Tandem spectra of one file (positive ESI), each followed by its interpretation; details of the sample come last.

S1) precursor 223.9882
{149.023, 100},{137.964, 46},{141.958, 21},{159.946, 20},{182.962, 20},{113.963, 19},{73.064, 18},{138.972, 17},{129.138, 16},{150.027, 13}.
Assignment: Reads as inorganic or metal-containing ion. tR 725 s.

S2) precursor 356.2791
{161.096, 100} C11H13O+,{249.185, 79},{177.091, 38} C11H13O2+,{176.120, 27} C12H16O+•,{118.078, 17} C9H10+•,{305.359, 4},{90.009, 3},{79.986, 3},{75.026, 3},{79.956, 3}.
Assignment: Tentatively 1,4-bis(2-tert-butylperoxypropan-2-yl)benzene, CC(C)(C)OOC(C)(C)c1ccc(C(C)(C)OOC(C)(C)C)cc1 (C20H34O4, [M+NH4]+). tR 725 s.
Structure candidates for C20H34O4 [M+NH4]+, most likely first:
  1,4-bis(2-tert-butylperoxypropan-2-yl)benzene, CC(C)(C)OOC(C)(C)c1ccc(C(C)(C)OOC(C)(C)C)cc1 (56%)
  none of these (44%)

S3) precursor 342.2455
{75.026, 100} C3H7S+,{301.141, 84},{117.073, 14} C6H13S+,{92.014, 6},{64.076, 5}.
Assignment: Tentative composition C19H36NO2S+. This scan alone may not settle the call. tR 727 s.

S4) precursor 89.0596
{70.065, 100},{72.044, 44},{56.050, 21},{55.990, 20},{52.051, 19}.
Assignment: No formula scored well. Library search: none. tR 728 s.

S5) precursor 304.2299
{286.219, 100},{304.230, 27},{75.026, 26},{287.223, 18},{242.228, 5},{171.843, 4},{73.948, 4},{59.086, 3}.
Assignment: Neutral losses: H2O to 286.219. Ranked ion formulas (unconfirmed): C16H34NO2S+ (score 0.40, explains 62%). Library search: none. tR 728 s.

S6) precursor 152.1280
{73.065, 100} C4H9O+ loss of C2H9NO2,{89.060, 59} C4H9O2+ loss of C2H9NO,{115.964, 57},{135.101, 35} C6H15O3+ loss of NH3,{78.999, 29},{117.091, 23} C6H13O2+ loss of H2O + NH3,{88.004, 22},{100.014, 16},{138.980, 9},{89.002, 8}.
Assignment: Tentatively 2-(2-Ethoxyethoxy)ethanol, CCOCCOCCO (C6H14O3, [M+NH4]+). tR 728 s.
Structure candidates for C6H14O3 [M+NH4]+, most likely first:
  2-(2-Ethoxyethoxy)ethanol, CCOCCOCCO (67%)
  none of these (33%)

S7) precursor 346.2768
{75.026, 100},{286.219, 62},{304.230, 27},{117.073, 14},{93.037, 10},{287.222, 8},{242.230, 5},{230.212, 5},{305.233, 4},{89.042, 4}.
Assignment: Neutral losses: C3H6 to 304.230. Ranked ion formulas (unconfirmed): C19H40NO2S+ (score 0.16, explains 81%). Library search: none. tR 729 s.

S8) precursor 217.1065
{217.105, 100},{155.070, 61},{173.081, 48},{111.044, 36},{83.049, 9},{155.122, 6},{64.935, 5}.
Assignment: Ranked ion formulas (unconfirmed): C10H17O5+ (score 0.83, explains 84%). Top candidate: [M+H]+ of C10H16O5. Assuming C10H17O5+: peaks explained: 173.081 C8H13O4+, 155.070 C8H11O3+, 111.044 C6H7O2+, 83.049 C5H7O+. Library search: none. tR 733 s.

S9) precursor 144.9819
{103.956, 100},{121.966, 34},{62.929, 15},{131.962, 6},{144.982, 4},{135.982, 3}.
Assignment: Reads as inorganic or metal-containing ion. tR 733 s.

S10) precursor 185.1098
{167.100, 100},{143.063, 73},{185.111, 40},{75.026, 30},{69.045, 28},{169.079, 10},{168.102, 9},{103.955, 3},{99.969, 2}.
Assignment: Neutral losses: H2O to 167.100, C3H6 to 143.063. Small ions: 69.045 C3H5N2+. No formula scored well. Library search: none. tR 733 s.

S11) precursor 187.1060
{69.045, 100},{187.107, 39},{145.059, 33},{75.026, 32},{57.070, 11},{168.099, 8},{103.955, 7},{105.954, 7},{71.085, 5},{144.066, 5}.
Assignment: Neutral losses: C3H6 to 145.059. Small ions: 69.045 C3H5N2+, 57.070 C4H9+. No formula scored well. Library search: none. tR 737 s.

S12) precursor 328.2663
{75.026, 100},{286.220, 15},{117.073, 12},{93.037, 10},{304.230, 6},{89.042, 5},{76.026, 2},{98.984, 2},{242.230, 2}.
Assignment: Neutral losses: C3H6 to 286.220. Ranked ion formulas (unconfirmed): C19H38NOS+ (score 0.51, explains 75%). Top candidate: [M+H]+ of C19H37NOS. Assuming C19H38NOS+: fragment formulas: 286.220 C16H32NOS+, 117.073 C6H13S+, 93.037 C3H9OS+, 89.042 C4H9S+, 75.026 C3H7S+. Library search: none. tR 738 s.

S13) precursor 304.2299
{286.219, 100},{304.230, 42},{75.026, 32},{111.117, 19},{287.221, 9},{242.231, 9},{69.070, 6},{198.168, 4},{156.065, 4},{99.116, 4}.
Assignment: Neutral losses: H2O to 286.219. Ranked ion formulas (unconfirmed): C16H34NO2S+ (score 0.75, explains 71%). Top candidate: [M+H]+ of C16H33NO2S. Assuming C16H34NO2S+: fragments: 286.219 C16H32NOS+, 111.117 C8H15+, 75.026 C3H7S+, 69.070 C5H9+. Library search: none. tR 739 s.

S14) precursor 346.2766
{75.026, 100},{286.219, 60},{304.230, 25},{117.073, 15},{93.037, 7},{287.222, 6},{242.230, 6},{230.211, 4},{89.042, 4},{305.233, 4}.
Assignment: Neutral losses: C3H6 to 304.230. Ranked ion formulas (unconfirmed): C19H40NO2S+ (score 0.42, explains 81%). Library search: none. tR 740 s.

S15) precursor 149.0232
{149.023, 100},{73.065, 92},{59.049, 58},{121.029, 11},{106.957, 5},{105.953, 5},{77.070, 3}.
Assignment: Tentative composition C8H5O3+. This scan alone may not settle the call. Some main peaks are unassigned, so the spectrum may be mixed. tR 743 s.

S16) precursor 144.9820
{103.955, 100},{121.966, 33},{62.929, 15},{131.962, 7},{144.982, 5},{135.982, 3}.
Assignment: Reads as inorganic or metal-containing ion. tR 744 s.

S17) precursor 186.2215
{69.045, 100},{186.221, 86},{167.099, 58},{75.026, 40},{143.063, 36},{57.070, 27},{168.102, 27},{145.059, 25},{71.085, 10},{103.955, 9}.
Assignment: Tentative composition C12H28N+. This scan alone may not settle the call. Some main peaks are unassigned, so the spectrum may be mixed. tR 746 s.

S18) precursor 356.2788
{249.184, 100},{161.096, 87} C11H13O+,{177.091, 38} C11H13O2+,{176.120, 29} C12H16O+•,{118.078, 13} C9H10+•,{347.743, 8},{297.786, 8},{301.996, 8},{80.066, 7},{133.101, 7} C10H13+.
Assignment: Tentative composition C20H38NO4+. tR 747 s.

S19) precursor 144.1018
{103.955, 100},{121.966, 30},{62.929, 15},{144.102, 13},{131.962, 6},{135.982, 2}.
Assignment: Tentative composition C7H14NO2+. Some main peaks are unassigned, so the spectrum may be mixed. tR 747 s.

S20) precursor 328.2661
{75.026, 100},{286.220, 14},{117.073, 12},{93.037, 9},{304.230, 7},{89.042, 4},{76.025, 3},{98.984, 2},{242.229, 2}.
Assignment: Neutral losses: C3H6 to 286.220. Ranked ion formulas (unconfirmed): C19H38NOS+ (score 0.41, explains 75%). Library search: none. tR 749 s.

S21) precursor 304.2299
{286.219, 100} C16H32NOS+ loss of H2O,{304.231, 65} C16H34NO2S+ (precursor),{75.026, 11} C3H7S+,{287.223, 11},{243.879, 8},{54.021, 5}.
Assignment: Tentative composition C16H34NO2S+. This scan alone may not settle the call. tR 750 s.
Structure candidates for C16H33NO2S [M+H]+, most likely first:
  4-[[methyl(9-sulfanylnonyl)amino]methyl]oxan-4-ol, CN(CCCCCCCCCS)CC1(O)CCOCC1 (18%)
  none of these (82%)

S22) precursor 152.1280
{73.065, 100} C4H9O+ loss of C2H9NO2,{89.060, 73} C4H9O2+ loss of C2H9NO,{135.101, 56} C6H15O3+ loss of NH3,{117.091, 27} C6H13O2+ loss of H2O + NH3,{88.004, 23},{115.964, 21},{117.959, 11},{78.999, 8},{145.110, 5},{79.973, 5}.
Assignment: Tentatively 2-(2-Ethoxyethoxy)ethanol, CCOCCOCCO (C6H14O3, [M+NH4]+). tR 750 s.
Structure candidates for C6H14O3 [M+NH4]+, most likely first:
  2-(2-Ethoxyethoxy)ethanol, CCOCCOCCO (65%)
  none of these (35%)

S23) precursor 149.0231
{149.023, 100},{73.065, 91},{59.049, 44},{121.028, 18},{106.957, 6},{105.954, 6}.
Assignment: Composition C8H5O3+; not identified further. This scan alone may not settle the call. Some main peaks are unassigned, so the spectrum may be mixed. tR 754 s.

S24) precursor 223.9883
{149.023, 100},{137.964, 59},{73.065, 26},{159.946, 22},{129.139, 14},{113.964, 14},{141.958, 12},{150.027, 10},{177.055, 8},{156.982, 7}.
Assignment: Reads as inorganic or metal-containing ion. tR 754 s.

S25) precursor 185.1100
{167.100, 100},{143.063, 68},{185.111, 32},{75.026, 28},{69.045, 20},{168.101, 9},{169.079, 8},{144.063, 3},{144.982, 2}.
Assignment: Neutral losses: H2O to 167.100, C3H6 to 143.063. Small ions: 69.045 C3H5N2+. No formula scored well. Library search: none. tR 755 s.

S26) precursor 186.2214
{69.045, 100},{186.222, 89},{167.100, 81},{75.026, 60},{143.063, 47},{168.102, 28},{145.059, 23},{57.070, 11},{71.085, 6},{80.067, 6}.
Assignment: Tentative composition C12H28N+. This scan alone may not settle the call. Some main peaks are unassigned, so the spectrum may be mixed. tR 757 s.

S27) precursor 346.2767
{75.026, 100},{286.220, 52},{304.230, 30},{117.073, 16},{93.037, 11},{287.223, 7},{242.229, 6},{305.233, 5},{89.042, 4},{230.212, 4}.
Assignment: Neutral losses: C3H6 to 304.230. Ranked ion formulas (unconfirmed): C19H40NO2S+ (score 0.64, explains 80%). Top candidate: [M+H]+ of C19H39NO2S. Assuming C19H40NO2S+: assigned ions: 304.230 C16H34NO2S+, 286.220 C16H32NOS+, 117.073 C6H13S+, 93.037 C3H9OS+, 89.042 C4H9S+, 75.026 C3H7S+. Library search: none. tR 762 s.

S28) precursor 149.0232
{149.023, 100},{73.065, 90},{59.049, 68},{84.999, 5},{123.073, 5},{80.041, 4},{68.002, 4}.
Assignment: Tentative composition C8H5O3+. Some main peaks are unassigned, so the spectrum may be mixed. tR 765 s.

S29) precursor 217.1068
{217.106, 100} C10H17O5+ (precursor),{155.070, 45} C8H11O3+ loss of C2H6O2,{173.081, 36} C8H13O4+ loss of C2H4O,{111.044, 11} C6H7O2+,{83.049, 8} C5H7O+,{94.046, 6},{200.962, 5},{69.070, 5} C5H9+.
Assignment: Tentatively Lactone G (AA-DEG), O=C1CCCCC(=O)OCCOCCO1 or a related isomer (C10H16O5, [M+H]+). tR 765 s.
Structure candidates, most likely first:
  Lactone G (AA-DEG), O=C1CCCCC(=O)OCCOCCO1 as [M+H]+ (47%)
  bis(2-hydroxyethyl) hexanedioate, O=C(CCCCC(=O)OCCO)OCCO as [M+H-H2O]+ (7%)
  6-[2-(2-hydroxyethoxy)ethoxy]-6-oxohexanoic acid, O=C(O)CCCCC(=O)OCCOCCO as [M+H-H2O]+ (6%)
  none of these (40%)

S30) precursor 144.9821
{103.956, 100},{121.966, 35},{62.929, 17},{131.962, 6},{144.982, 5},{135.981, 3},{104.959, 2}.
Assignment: Reads as inorganic or metal-containing ion. tR 766 s.

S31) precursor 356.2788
{161.096, 100} C11H13O+,{249.185, 97},{177.091, 50} C11H13O2+,{176.120, 34} C12H16O+•,{118.077, 17} C9H10+•,{176.009, 8},{170.851, 7},{99.055, 6},{83.912, 6},{57.900, 6}.
Assignment: Tentatively 1,4-bis(2-tert-butylperoxypropan-2-yl)benzene, CC(C)(C)OOC(C)(C)c1ccc(C(C)(C)OOC(C)(C)C)cc1 (C20H34O4, [M+NH4]+). tR 768 s.
Structure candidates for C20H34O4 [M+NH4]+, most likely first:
  1,4-bis(2-tert-butylperoxypropan-2-yl)benzene, CC(C)(C)OOC(C)(C)c1ccc(C(C)(C)OOC(C)(C)C)cc1 (56%)
  none of these (44%)

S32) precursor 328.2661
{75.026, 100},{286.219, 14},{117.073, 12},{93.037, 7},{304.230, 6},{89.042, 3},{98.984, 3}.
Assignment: Neutral losses: C3H6 to 286.219. Ranked ion formulas (unconfirmed): C19H38NOS+ (score 0.18, explains 77%). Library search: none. tR 770 s.

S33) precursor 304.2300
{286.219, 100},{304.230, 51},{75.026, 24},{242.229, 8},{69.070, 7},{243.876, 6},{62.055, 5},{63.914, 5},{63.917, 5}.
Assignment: Neutral losses: H2O to 286.219. Small ions: 69.070 C5H9+. Ranked ion formulas (unconfirmed): C16H34NO2S+ (score 0.38, explains 59%). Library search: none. tR 771 s.

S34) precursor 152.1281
{73.065, 100} C4H9O+ from *CCOCC,{89.060, 55} C4H9O2+ loss of C2H9NO,{135.102, 50} C6H15O3+ loss of NH3,{117.091, 10} C6H13O2+ loss of H2O + NH3,{115.964, 9},{142.151, 7},{81.078, 7},{90.864, 6},{77.911, 6},{74.068, 6}.
Assignment: Likely 2-(2-Ethoxyethoxy)ethanol, CCOCCOCCO (C6H14O3, [M+NH4]+). Class: Organooxygen compounds. tR 771 s.
Structure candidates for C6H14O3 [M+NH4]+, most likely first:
  2-(2-Ethoxyethoxy)ethanol, CCOCCOCCO (80%)
  none of these (20%)

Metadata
Listed for the study as a whole: Aspergillaceae sp., Meruliaceae sp.
Acquired on: Q Exactive Plus
Sample: method: reverse phase LC-MS/MS, Q Exactive Plus; extract: ethanol swab extract; material: surface swab of wetted wood coupon (microbial growth)
Study: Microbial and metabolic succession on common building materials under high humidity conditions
Tags: metabolomics, built environment, wood
Accession: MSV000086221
